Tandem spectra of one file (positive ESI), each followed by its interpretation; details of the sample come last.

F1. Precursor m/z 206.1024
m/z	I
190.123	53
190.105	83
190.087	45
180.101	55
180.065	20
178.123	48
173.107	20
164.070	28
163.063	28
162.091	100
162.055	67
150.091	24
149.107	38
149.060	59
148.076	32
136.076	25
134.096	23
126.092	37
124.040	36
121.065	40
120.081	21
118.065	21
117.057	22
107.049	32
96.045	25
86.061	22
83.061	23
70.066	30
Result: Tentative composition C8H16NO5+. Another ion of the same compound would help confirm this. Some main peaks are unassigned, so the spectrum may be mixed. Retention time: 3.3 min.

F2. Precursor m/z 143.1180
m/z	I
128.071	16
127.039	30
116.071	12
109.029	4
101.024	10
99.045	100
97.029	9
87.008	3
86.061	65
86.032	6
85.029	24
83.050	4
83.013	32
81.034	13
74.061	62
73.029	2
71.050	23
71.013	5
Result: Tentative composition C7H15N2O+. Possibly formed in the source. Some main peaks are unassigned, so the spectrum may be mixed. Retention time: 3.4 min.

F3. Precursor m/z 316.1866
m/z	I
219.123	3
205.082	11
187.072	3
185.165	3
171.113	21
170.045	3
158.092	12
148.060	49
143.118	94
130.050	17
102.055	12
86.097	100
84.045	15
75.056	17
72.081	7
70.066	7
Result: Assigned ions: 171.113 C8H15N2O2+, 148.060 C5H10NO4+, 143.118 C7H15N2O+, 130.050 C5H8NO3+, 86.097 C5H12N+, 75.056 C2H7N2O+. C14H26N3O5+; most likely C14H25N3O5 as [M+H]+. No structure assigned. Retention time: 3.3 min.

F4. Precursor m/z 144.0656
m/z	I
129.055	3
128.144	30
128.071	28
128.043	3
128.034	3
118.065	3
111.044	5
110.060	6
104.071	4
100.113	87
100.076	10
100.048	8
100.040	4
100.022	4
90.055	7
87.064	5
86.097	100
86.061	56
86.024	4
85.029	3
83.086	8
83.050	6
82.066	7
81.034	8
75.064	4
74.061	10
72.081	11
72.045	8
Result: Mass differences fit CO2 to 100.076. Ion formula C6H10NO3+; adduct and structure open. Some main peaks are unassigned, so the spectrum may be mixed. Retention time: 3.4 min.

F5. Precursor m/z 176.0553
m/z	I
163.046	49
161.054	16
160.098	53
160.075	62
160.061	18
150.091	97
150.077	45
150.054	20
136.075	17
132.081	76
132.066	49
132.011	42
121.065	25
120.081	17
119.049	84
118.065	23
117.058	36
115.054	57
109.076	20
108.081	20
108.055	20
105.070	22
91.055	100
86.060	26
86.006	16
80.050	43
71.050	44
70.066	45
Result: Mass differences fit CO2 to 132.066. C6H10NO5+; most likely C6H9NO5 as [M+H]+. No structure assigned. Some main peaks are unassigned, so the spectrum may be mixed. Retention time: 3.3 min.

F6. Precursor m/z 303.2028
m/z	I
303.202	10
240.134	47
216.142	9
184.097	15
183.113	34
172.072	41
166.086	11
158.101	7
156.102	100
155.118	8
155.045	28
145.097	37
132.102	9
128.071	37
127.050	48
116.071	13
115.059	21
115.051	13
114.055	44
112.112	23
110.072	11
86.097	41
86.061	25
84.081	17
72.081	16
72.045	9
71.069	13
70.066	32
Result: Small ions: 156.102 C8H14NO2+, 127.050 C5H7N2O2+, 114.055 C5H8NO2+. Retention time: 3.4 min.

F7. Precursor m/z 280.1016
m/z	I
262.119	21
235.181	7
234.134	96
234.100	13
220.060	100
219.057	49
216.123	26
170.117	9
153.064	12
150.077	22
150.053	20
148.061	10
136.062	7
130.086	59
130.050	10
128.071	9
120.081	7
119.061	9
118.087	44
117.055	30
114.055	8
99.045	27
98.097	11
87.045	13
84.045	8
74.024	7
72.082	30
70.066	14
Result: Small ions: 130.086 C6H12NO2+, 118.087 C5H12NO2+, 117.055 C5H9O3+. Retention time: 3.3 min.

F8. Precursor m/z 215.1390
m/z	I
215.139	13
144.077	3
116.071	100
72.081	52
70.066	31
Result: Fragment formulas: 116.071 C5H10NO2+, 72.081 C4H10N+, 70.066 C4H8N+. [M+H]+ of C10H18N2O3; probably Valylproline, CC(C)C(N)C(=O)N1CCCC1C(=O)O or a near isomer. Class: Carboxylic acids and derivatives. Retention time: 3.4 min.
Structure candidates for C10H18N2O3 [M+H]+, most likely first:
  Valylproline, CC(C)C(N)C(=O)N1CCCC1C(=O)O 77%
  something else 23%

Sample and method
Sample origin: Streptomyces clavuligerus
Sample: genotype: wild type; strain: ATCC 27064
Data set: Streptomyces clavuligerus Lab
Tags: Specialized metabolites
Repository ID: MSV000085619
